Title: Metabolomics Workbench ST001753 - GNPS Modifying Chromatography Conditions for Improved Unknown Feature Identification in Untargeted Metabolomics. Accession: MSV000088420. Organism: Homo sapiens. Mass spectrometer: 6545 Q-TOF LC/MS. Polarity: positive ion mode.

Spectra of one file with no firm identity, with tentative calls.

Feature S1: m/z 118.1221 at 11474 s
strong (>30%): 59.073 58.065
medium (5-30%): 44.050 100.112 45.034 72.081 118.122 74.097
[M+H]+ of C6H15NO, probably N,N-Diethylethanolamine, CCN(CC)CCO. Likely class: Organonitrogen compounds.
Peak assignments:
  44.050 = C2H6N+ (C4H10O lost)
  45.034 = C2H5O+ (C4H11N lost)
  58.065 = C3H8N+ (C3H8O lost)
  72.081 = C4H10N+ (C2H6O lost)
  74.097 = C4H12N+ (C2H4O lost)
  100.112 = C6H14N+ (H2O lost)
  118.122 = C6H16NO+ precursor
Candidates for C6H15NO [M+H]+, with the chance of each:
  N,N-Diethylethanolamine, CCN(CC)CCO 0.80
  not listed 0.20

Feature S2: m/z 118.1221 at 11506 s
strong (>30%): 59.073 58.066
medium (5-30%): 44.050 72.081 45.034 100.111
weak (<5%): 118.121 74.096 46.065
[M+H]+ of C6H15NO, probably N,N-Diethylethanolamine, CCN(CC)CCO. Likely class: Organonitrogen compounds.
Peak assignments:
  44.050 = C2H6N+ (C4H10O lost)
  45.034 = C2H5O+ (C4H11N lost)
  58.066 = C3H8N+ (C3H8O lost)
  72.081 = C4H10N+ (C2H6O lost)
  100.111 = C6H14N+ (H2O lost)
  118.121 = C6H16NO+ precursor
Candidates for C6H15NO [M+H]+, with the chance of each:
  N,N-Diethylethanolamine, CCN(CC)CCO 0.80
  not listed 0.20

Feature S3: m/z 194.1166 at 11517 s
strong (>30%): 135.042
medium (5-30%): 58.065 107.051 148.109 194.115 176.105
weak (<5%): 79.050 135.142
[M]+ of C11H16NO2; best candidate, uncertain: (4-carboxyphenyl)methyl-trimethylazanium, C[N+](C)(C)Cc1ccc(C(=O)O)cc1.
Peak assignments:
  58.065 = C3H8N+
  107.051 = C7H7O+ (C4H9NO lost)
  135.042 = C8H7O2+ (C3H9N lost)
  176.105 = C11H14NO+ (H2O lost)
Candidates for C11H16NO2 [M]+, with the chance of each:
  (4-carboxyphenyl)methyl-trimethylazanium, C[N+](C)(C)Cc1ccc(C(=O)O)cc1 0.56
  (3-carboxyphenyl)methyl-trimethylazanium, C[N+](C)(C)Cc1cccc(C(=O)O)c1 0.06
  not listed 0.38

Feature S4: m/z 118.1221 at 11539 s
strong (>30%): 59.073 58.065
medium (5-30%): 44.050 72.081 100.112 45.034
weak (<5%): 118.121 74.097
[M+H]+ of C6H15NO, probably N,N-Diethylethanolamine, CCN(CC)CCO. Likely class: Organonitrogen compounds.
Peak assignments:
  44.050 = C2H6N+ (C4H10O lost)
  45.034 = C2H5O+ (C4H11N lost)
  58.065 = C3H8N+ (C3H8O lost)
  72.081 = C4H10N+ (C2H6O lost)
  100.112 = C6H14N+ (H2O lost)
Candidates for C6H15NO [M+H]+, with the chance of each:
  N,N-Diethylethanolamine, CCN(CC)CCO 0.80
  not listed 0.20

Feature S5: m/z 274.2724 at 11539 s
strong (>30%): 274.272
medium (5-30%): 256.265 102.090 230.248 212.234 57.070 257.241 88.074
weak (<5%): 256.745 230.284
Tentatively Lauryldiethanolamine, CCCCCCCCCCCCN(CCO)CCO or a related isomer (C16H35NO2, [M+H]+).
Peak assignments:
  57.070 = C4H9+
  88.074 = C4H10NO+
  102.090 = C5H12NO+
  230.248 = C14H32NO+ (C2H4O lost)
  256.265 = C16H34NO+ (H2O lost)
  274.272 = C16H36NO2+ precursor
Candidates, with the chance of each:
  Lauryldiethanolamine, CCCCCCCCCCCCN(CCO)CCO as [M+H]+ 0.52
  Palmitic acid, CCCCCCCCCCCCCCCC(=O)O as [M+NH4]+ 0.13
  not listed 0.35

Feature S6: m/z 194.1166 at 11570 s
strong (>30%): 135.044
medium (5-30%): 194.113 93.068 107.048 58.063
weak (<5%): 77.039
[M]+ of C11H16NO2; best candidate, uncertain: (4-carboxyphenyl)methyl-trimethylazanium, C[N+](C)(C)Cc1ccc(C(=O)O)cc1.
Peak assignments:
  93.068 = C7H9+
  107.048 = C7H7O+ (C4H9NO lost)
  135.044 = C8H7O2+ (C3H9N lost)
Candidates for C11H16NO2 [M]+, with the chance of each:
  (4-carboxyphenyl)methyl-trimethylazanium, C[N+](C)(C)Cc1ccc(C(=O)O)cc1 0.56
  (3-carboxyphenyl)methyl-trimethylazanium, C[N+](C)(C)Cc1cccc(C(=O)O)c1 0.06
  not listed 0.38

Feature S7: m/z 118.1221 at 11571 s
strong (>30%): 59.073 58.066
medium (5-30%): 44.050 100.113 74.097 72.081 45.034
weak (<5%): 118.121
[M+H]+ of C6H15NO, probably N,N-Diethylethanolamine, CCN(CC)CCO. Likely class: Organonitrogen compounds.
Peak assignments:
  44.050 = C2H6N+ (C4H10O lost)
  45.034 = C2H5O+ (C4H11N lost)
  58.066 = C3H8N+ (C3H8O lost)
  72.081 = C4H10N+ (C2H6O lost)
  74.097 = C4H12N+ (C2H4O lost)
  100.113 = C6H14N+ (H2O lost)
Candidates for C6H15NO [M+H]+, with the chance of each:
  N,N-Diethylethanolamine, CCN(CC)CCO 0.80
  not listed 0.20

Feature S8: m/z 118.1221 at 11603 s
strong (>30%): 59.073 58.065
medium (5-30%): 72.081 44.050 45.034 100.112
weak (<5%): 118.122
[M+H]+ of C6H15NO, probably N,N-Diethylethanolamine, CCN(CC)CCO. Likely class: Organonitrogen compounds.
Peak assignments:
  44.050 = C2H6N+ (C4H10O lost)
  45.034 = C2H5O+ (C4H11N lost)
  58.065 = C3H8N+ (C3H8O lost)
  72.081 = C4H10N+ (C2H6O lost)
  100.112 = C6H14N+ (H2O lost)
  118.122 = C6H16NO+ precursor
Candidates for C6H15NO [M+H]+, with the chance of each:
  N,N-Diethylethanolamine, CCN(CC)CCO 0.85
  not listed 0.15

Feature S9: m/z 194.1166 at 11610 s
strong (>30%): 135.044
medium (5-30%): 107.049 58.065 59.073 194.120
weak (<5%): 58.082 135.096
[M]+ of C11H16NO2; best candidate, uncertain: (4-carboxyphenyl)methyl-trimethylazanium, C[N+](C)(C)Cc1ccc(C(=O)O)cc1.
Peak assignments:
  58.065 = C3H8N+
  107.049 = C7H7O+ (C4H9NO lost)
  135.044 = C8H7O2+ (C3H9N lost)
Candidates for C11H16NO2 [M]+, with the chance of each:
  (4-carboxyphenyl)methyl-trimethylazanium, C[N+](C)(C)Cc1ccc(C(=O)O)cc1 0.57
  (3-carboxyphenyl)methyl-trimethylazanium, C[N+](C)(C)Cc1cccc(C(=O)O)c1 0.06
  not listed 0.37

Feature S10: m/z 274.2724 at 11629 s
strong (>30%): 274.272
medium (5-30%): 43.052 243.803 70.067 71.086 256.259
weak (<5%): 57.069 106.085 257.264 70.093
C16H36NO2+; most likely C16H35NO2 as [M+H]+. No structure assigned.

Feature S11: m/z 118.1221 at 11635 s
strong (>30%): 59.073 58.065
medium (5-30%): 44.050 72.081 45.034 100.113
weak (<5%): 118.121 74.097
[M+H]+ of C6H15NO, probably N,N-Diethylethanolamine, CCN(CC)CCO. Likely class: Organonitrogen compounds.
Peak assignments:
  44.050 = C2H6N+ (C4H10O lost)
  45.034 = C2H5O+ (C4H11N lost)
  58.065 = C3H8N+ (C3H8O lost)
  72.081 = C4H10N+ (C2H6O lost)
  74.097 = C4H12N+ (C2H4O lost)
  100.113 = C6H14N+ (H2O lost)
  118.121 = C6H16NO+ precursor
Candidates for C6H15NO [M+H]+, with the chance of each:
  N,N-Diethylethanolamine, CCN(CC)CCO 0.80
  not listed 0.20

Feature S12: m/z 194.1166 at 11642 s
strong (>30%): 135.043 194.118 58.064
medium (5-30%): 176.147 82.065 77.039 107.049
[M]+ of C11H16NO2; best candidate, uncertain: (4-carboxyphenyl)methyl-trimethylazanium, C[N+](C)(C)Cc1ccc(C(=O)O)cc1.
Peak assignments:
  58.064 = C3H8N+
  77.039 = C6H5+
  82.065 = C5H8N+
  107.049 = C7H7O+ (C4H9NO lost)
  135.043 = C8H7O2+ (C3H9N lost)
  194.118 = C11H16NO2+ precursor
Candidates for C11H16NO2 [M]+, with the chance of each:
  (4-carboxyphenyl)methyl-trimethylazanium, C[N+](C)(C)Cc1ccc(C(=O)O)cc1 0.55
  (3-carboxyphenyl)methyl-trimethylazanium, C[N+](C)(C)Cc1cccc(C(=O)O)c1 0.06
  not listed 0.39

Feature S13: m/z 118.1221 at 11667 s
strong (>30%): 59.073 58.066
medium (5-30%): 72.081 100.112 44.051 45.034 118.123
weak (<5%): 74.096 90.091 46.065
[M+H]+ of C6H15NO, probably N,N-Diethylethanolamine, CCN(CC)CCO. Likely class: Organonitrogen compounds.
Peak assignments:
  44.051 = C2H6N+ (C4H10O lost)
  45.034 = C2H5O+ (C4H11N lost)
  58.066 = C3H8N+ (C3H8O lost)
  72.081 = C4H10N+ (C2H6O lost)
  100.112 = C6H14N+ (H2O lost)
  118.123 = C6H16NO+ precursor
Candidates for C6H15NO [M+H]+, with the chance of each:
  N,N-Diethylethanolamine, CCN(CC)CCO 0.80
  not listed 0.20

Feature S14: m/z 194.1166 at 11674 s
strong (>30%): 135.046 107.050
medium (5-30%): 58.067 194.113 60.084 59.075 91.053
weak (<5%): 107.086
[M]+ of C11H16NO2; best candidate, uncertain: (4-carboxyphenyl)methyl-trimethylazanium, C[N+](C)(C)Cc1ccc(C(=O)O)cc1.
Peak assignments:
  58.067 = C3H8N+
  91.053 = C7H7+
  107.050 = C7H7O+ (C4H9NO lost)
  135.046 = C8H7O2+ (C3H9N lost)
Candidates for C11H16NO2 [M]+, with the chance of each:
  (4-carboxyphenyl)methyl-trimethylazanium, C[N+](C)(C)Cc1ccc(C(=O)O)cc1 0.56
  (3-carboxyphenyl)methyl-trimethylazanium, C[N+](C)(C)Cc1cccc(C(=O)O)c1 0.06
  not listed 0.38

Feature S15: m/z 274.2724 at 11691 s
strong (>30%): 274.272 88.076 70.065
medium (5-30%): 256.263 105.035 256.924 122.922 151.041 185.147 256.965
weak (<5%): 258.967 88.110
Composition C16H36NO2+; not identified further.
Peak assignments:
  70.065 = C4H8N+
  88.076 = C4H10NO+
  256.263 = C16H34NO+ (H2O lost)
  274.272 = C16H36NO2+ precursor
Candidates, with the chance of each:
  Palmitic acid, CCCCCCCCCCCCCCCC(=O)O as [M+NH4]+ 0.30
  Lauryldiethanolamine, CCCCCCCCCCCCN(CCO)CCO as [M+H]+ 0.22
  not listed 0.48

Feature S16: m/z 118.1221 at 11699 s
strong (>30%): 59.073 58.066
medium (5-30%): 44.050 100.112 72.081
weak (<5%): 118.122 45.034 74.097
[M+H]+ of C6H15NO, probably N,N-Diethylethanolamine, CCN(CC)CCO. Likely class: Organonitrogen compounds.
Peak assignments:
  44.050 = C2H6N+ (C4H10O lost)
  58.066 = C3H8N+ (C3H8O lost)
  72.081 = C4H10N+ (C2H6O lost)
  100.112 = C6H14N+ (H2O lost)
  118.122 = C6H16NO+ precursor
Candidates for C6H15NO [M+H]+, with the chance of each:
  N,N-Diethylethanolamine, CCN(CC)CCO 0.80
  not listed 0.20

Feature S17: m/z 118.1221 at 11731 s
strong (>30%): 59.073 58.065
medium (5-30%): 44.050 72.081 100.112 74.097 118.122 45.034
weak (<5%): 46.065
[M+H]+ of C6H15NO, probably N,N-Diethylethanolamine, CCN(CC)CCO. Likely class: Organonitrogen compounds.
Peak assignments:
  44.050 = C2H6N+ (C4H10O lost)
  45.034 = C2H5O+ (C4H11N lost)
  58.065 = C3H8N+ (C3H8O lost)
  72.081 = C4H10N+ (C2H6O lost)
  74.097 = C4H12N+ (C2H4O lost)
  100.112 = C6H14N+ (H2O lost)
  118.122 = C6H16NO+ precursor
Candidates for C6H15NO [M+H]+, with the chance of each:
  N,N-Diethylethanolamine, CCN(CC)CCO 0.80
  not listed 0.20

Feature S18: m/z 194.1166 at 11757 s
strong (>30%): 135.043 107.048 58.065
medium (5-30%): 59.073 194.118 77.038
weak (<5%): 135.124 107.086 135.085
C11H16NO2+; most likely C11H15NO2 as [M+H]+. No structure assigned.
Peak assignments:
  58.065 = C3H8N+
  77.038 = C6H5+
  107.048 = C7H7O+ (C4H9NO lost)
  135.043 = C8H7O2+ (C3H9N lost)
  194.118 = C11H16NO2+ precursor
Candidates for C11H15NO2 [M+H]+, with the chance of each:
  Butyl 4-aminobenzoate, CCCCOC(=O)c1ccc(N)cc1 0.28
  pentyl pyridine-4-carboxylate, CCCCCOC(=O)c1ccncc1 0.05
  not listed 0.67

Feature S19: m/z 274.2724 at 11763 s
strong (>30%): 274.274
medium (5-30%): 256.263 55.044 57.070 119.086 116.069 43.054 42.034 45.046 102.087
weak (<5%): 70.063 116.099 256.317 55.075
C16H36NO2+; most likely C16H35NO2 as [M+H]+. No structure assigned.
Peak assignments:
  42.034 = C2H4N+
  43.054 = C3H7+
  57.070 = C4H9+
  256.263 = C16H34NO+ (H2O lost)
  274.274 = C16H36NO2+ precursor
Candidates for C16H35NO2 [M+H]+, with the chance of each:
  Lauryldiethanolamine, CCCCCCCCCCCCN(CCO)CCO 0.39
  not listed 0.61
